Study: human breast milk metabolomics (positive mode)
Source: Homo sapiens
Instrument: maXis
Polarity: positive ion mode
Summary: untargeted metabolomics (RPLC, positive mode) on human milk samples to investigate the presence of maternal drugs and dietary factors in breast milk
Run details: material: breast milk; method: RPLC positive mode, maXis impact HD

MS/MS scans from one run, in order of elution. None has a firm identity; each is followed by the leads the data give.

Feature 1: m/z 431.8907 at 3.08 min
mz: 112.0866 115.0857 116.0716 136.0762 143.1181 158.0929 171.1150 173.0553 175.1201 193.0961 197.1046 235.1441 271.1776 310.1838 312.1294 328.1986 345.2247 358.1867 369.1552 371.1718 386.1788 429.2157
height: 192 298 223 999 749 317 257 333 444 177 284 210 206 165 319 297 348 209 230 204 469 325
Fragments with one fitting formula: 116.0716 C5H10NO2+, 115.0857 C5H11N2O+.

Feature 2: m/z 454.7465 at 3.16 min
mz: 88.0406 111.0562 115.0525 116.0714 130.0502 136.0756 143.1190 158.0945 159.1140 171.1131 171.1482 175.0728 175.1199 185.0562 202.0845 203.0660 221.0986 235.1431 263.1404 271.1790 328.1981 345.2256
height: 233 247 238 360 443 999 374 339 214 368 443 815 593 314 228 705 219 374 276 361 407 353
Fragments with one fitting formula: 116.0714 C5H10NO2+, 111.0562 C5H7N2O+, 88.0406 C3H6NO2+.

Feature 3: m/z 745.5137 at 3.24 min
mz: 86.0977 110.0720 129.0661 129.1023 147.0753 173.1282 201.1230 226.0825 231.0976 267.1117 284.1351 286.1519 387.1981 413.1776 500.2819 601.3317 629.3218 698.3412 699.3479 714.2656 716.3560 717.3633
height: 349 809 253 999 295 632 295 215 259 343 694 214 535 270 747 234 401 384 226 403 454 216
Fragments with one fitting formula: 147.0753 C5H11N2O3+, 86.0977 C5H12N+.
